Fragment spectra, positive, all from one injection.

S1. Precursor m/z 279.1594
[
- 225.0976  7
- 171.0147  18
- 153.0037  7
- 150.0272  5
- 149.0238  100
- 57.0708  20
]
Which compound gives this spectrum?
C16H23O4+; most likely C16H22O4 as [M+H]+. No structure assigned. Class: Benzene and substituted derivatives. Elutes at 0.7 min.
Fragment ions: 149.0238: C8H5O3+ (loss of C8H18O) | 57.0708: C4H9+
Chance of each structure for C16H22O4 [M+H]+: Dibutyl phthalate, CCCCOC(=O)c1ccccc1C(=O)OCCCC, p=0.30 | Diisobutyl phthalate, CC(C)COC(=O)c1ccccc1C(=O)OCC(C)C, p=0.11 | something else, p=0.59

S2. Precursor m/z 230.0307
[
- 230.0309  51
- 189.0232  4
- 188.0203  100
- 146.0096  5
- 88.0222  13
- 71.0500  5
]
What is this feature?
Ion formula probably C9H12NO2S2+. Elutes at 0.9 min.
Fragment ions: 230.0309: C9H12NO2S2+ (precursor) | 188.0203: C7H10NOS2+ (loss of C2H2O) | 146.0096: C5H8NS2+ (loss of C4H4O2) | 88.0222: C3H6NS+ (loss of C6H6O2S) | 71.0500: C4H7O+ (loss of C5H5NOS2)
Chance of each structure for C9H11NO2S2 [M+H]+: CC(=O)C(C(C)=O)=C1SCC(=S)N1C (in silico), p=0.13 | something else, p=0.87

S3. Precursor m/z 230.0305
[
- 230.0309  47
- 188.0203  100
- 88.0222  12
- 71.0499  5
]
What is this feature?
Ion formula probably C9H12NO2S2+. Elutes at 2.0 min.
Fragment ions: 230.0309: C9H12NO2S2+ (precursor) | 188.0203: C7H10NOS2+ (loss of C2H2O) | 88.0222: C3H6NS+ (loss of C6H6O2S) | 71.0499: C4H7O+ (loss of C5H5NOS2)

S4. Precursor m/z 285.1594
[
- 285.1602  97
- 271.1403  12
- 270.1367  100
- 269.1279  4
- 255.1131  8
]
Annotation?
Ion formula probably C17H21N2O2+. This scan alone may not settle the call. Elutes at 4.2 min.

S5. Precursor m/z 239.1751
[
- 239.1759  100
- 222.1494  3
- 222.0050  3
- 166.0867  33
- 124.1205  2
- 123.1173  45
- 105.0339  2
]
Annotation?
Tentatively 1-(2,2,6,6-tetramethylpiperidin-4-yl)pyrrolidine-2,5-dione, CC1(C)CC(N2C(=O)CCC2=O)CC(C)(C)N1 (C13H22N2O2, [M+H]+). Elutes at 4.3 min.
Fragment ions: 239.1759: C13H23N2O2+ (precursor) | 222.1494: C13H20NO2+ (loss of NH3) | 166.0867: C9H12NO2+ (loss of C4H11N) | 123.1173: C9H15+ (loss of C4H8N2O2) | 105.0339: C7H5O+ (loss of C6H18N2O)
Chance of each structure for C13H22N2O2 [M+H]+: 1-(2,2,6,6-tetramethylpiperidin-4-yl)pyrrolidine-2,5-dione, CC1(C)CC(N2C(=O)CCC2=O)CC(C)(C)N1, p=0.54 | something else, p=0.46

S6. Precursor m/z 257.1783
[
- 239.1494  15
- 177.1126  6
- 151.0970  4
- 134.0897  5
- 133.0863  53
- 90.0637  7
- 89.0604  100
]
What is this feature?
Tentatively pentaethylene glycol, OCCOCCOCCOCCOCCO (C10H22O6, [M+NH4]+). The selected precursor is its M+1 isotope peak. Elutes at 5.0 min.

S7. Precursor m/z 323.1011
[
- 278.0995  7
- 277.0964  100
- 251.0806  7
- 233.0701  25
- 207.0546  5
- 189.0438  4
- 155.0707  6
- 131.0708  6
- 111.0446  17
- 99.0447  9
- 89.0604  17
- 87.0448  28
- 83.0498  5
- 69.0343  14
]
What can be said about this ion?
Candidate ion formulas, none certain: C12H20ClN2O6+ (91% of fragment height); C11H20N2O7P+ (91% of fragment height). Precursor loses CH2O2 to 277.0964. By mass alone: 155.0707 C8H11O3+, 131.0708 C6H11O3+, 111.0446 C6H7O2+, 99.0447 C5H7O2+, 89.0604 C4H9O2+, 87.0448 C4H7O2+, 83.0498 C5H7O+, 69.0343 C4H5O+. Elutes at 5.2 min.

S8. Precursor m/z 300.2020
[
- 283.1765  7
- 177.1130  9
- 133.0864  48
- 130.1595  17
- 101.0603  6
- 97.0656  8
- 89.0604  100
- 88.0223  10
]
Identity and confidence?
Likely Hexaethylene glycol, OCCOCCOCCOCCOCCOCCO (C12H26O7, [M+NH4]+). Elutes at 7.1 min.
Fragment ions: 283.1765: C12H27O7+ (loss of NH3) | 133.0864: C6H13O3+ from *CCOCCOCCO | 101.0603: C5H9O2+ (loss of C7H21NO5) | 97.0656: C6H9O+ | 89.0604: C4H9O2+ from *CCOCCO
Chance of each structure for C12H26O7 [M+NH4]+: Hexaethylene glycol, OCCOCCOCCOCCOCCOCCO, p=0.87 | something else, p=0.13

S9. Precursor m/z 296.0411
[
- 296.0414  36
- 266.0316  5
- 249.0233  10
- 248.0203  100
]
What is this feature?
Candidate ion formulas, none certain: C12H10NO8+ (53% of fragment height). Elutes at 7.6 min.

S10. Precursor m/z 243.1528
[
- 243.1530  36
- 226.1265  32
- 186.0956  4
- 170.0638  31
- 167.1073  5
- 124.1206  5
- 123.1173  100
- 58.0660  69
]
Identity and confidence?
C12H23N2OS+; most likely C12H22N2OS as [M+H]+. No structure assigned. Elutes at 8.0 min.
Fragment ions: 243.1530: C12H23N2OS+ (precursor) | 226.1265: C12H20NOS+ (loss of NH3) | 186.0956: C9H16NOS+ (loss of C3H7N) | 170.0638: C8H12NOS+ (loss of C4H11N) | 123.1173: C9H15+ (loss of C3H8N2OS) | 58.0660: C3H8N+ (loss of C9H15NOS)

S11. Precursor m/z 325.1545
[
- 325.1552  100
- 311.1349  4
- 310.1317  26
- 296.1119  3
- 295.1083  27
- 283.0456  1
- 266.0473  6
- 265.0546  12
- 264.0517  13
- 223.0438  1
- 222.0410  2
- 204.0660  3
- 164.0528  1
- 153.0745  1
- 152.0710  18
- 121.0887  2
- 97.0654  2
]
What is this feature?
By mass alone: 152.0710 C8H10NO2+, 97.0654 C6H9O+. Elutes at 8.4 min.

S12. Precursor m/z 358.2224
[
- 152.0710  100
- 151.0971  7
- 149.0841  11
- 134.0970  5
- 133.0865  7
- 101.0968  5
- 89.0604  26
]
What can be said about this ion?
Candidate ion formulas, none certain: C18H32NO6+ (79% of fragment height). Assuming C18H32NO6+: main product ions: 152.0710 C8H10NO2+, 151.0971 C6H15O4+, 134.0970 C9H12N+, 133.0865 C6H13O3+, 101.0968 C6H13O+, 89.0604 C4H9O2+. Elutes at 9.2 min.

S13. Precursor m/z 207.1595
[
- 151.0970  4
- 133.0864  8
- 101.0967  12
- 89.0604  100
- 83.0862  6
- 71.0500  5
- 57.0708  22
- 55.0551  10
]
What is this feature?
Tentatively Triethylene glycol monobutyl ether, CCCCOCCOCCOCCO or a related isomer (C10H22O4, [M+H]+). Elutes at 9.9 min.
Fragment ions: 151.0970: C6H15O4+ (loss of C4H8) | 133.0864: C6H13O3+ (loss of C4H10O) | 101.0967: C6H13O+ (loss of C4H10O3) | 89.0604: C4H9O2+ (loss of C6H14O2) | 83.0862: C6H11+ (loss of C4H12O4) | 71.0500: C4H7O+ (loss of C6H16O3) | 57.0708: C4H9+ (loss of C6H14O4) | 55.0551: C4H7+ (loss of C6H16O4)
Chance of each structure for C10H22O4 [M+H]+: Triethylene glycol monobutyl ether, CCCCOCCOCCOCCO, p=0.43 | something else, p=0.57

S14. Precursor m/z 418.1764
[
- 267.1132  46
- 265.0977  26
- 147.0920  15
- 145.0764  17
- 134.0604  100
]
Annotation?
C24H24N3O4+; most likely C24H23N3O4 as [M+H]+. No structure assigned. Elutes at 10.4 min.
Fragment ions: 265.0977: C16H13N2O2+ (loss of C8H11NO2) | 147.0920: C9H11N2+ | 145.0764: C9H9N2+ | 134.0604: C8H8NO+

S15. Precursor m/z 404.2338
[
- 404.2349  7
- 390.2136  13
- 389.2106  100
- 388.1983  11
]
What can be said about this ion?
Ion formula probably C25H30N3O2+. Elutes at 12.5 min.

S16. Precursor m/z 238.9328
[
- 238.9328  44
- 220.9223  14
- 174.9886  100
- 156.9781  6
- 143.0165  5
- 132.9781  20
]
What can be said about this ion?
Likely inorganic or metal-containing ion. Elutes at 13.3 min.

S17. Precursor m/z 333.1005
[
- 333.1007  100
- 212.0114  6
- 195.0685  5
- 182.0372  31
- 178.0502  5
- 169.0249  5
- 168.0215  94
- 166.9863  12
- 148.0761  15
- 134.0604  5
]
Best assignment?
Candidate ion formulas, none certain: C16H18N2O4P+ (81% of fragment height). If right, neutral C16H17N2O4P, [M+H]+. Assuming C16H18N2O4P+: main product ions: 212.0114 C8H7NO4P+, 148.0761 C9H10NO+, 134.0604 C8H8NO+. Elutes at 13.3 min.

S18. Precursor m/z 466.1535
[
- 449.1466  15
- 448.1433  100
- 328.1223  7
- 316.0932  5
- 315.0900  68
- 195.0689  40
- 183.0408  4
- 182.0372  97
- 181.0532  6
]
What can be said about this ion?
C25H25ClN3O4+; most likely C25H24ClN3O4 as [M+H]+. No structure assigned. Elutes at 13.5 min.
Fragment ions: 448.1433: C25H23ClN3O3+ (loss of H2O) | 328.1223: C18H19ClN3O+ (loss of C7H6O3) | 315.0900: C20H13NO3+• | 195.0689: C10H12ClN2+ | 182.0372: C9H9ClNO+ | 181.0532: C9H10ClN2+

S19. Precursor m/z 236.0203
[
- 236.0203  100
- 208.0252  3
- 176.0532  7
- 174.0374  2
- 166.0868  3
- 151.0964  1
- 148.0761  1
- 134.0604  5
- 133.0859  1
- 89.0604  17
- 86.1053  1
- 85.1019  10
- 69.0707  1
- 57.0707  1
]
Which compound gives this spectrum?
Ion formula C11H10NOS2+; adduct and structure open. Another ion of the same compound would help confirm this. Elutes at 14.5 min.

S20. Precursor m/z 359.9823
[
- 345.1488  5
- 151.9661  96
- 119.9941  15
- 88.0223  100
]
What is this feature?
Candidate ion formulas, none certain: C7H15KNO9S2+ (86% of fragment height). Elutes at 14.9 min.

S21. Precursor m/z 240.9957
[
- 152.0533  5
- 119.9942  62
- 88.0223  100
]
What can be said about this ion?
Candidate ion formulas, none certain: C5H9N2O5S2+ (81% of fragment height). Elutes at 15.5 min.

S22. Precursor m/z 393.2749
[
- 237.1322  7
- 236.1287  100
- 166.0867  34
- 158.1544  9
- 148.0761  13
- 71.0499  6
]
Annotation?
Candidate ion formulas, none certain: C22H37N2O4+ (91% of fragment height). If right, neutral C22H36N2O4, [M+H]+. Assuming C22H37N2O4+: peaks explained: 236.1287 C13H18NO3+, 166.0867 C9H12NO2+, 158.1544 C9H20NO+, 148.0761 C9H10NO+, 71.0499 C4H7O+. Elutes at 15.9 min.

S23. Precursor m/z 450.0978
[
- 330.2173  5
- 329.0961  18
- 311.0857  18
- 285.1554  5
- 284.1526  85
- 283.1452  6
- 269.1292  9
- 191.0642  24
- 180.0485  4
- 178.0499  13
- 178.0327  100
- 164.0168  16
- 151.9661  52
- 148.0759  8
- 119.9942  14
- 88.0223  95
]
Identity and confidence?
Ion formula probably C20H24N3O3S3+. Elutes at 16.3 min.
Fragment ions: 311.0857: C17H15N2O2S+ (loss of C3H9NOS2) | 191.0642: C10H11N2S+ | 180.0485: C9H10NOS+ | 178.0499: C9H8NO3+ | 178.0327: C9H8NOS+ | 164.0168: C8H6NOS+ | 148.0759: C9H10NO+ | 119.9942: C3H6NS2+ | 88.0223: C3H6NS+

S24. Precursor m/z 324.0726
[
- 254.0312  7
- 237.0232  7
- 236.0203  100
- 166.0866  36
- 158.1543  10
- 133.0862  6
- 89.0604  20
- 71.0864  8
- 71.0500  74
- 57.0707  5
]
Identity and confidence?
By mass alone: 89.0604 C4H9O2+, 71.0864 C5H11+, 71.0500 C4H7O+. Elutes at 16.5 min.

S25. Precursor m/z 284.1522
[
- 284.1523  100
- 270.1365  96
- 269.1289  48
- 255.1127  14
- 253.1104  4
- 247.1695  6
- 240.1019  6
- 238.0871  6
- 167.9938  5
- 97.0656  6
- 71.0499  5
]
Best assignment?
By mass alone: 97.0656 C6H9O+, 71.0499 C4H7O+. Elutes at 16.8 min.

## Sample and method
Source given for the study: environmental samples
Method: hydroxyl derivatization
Data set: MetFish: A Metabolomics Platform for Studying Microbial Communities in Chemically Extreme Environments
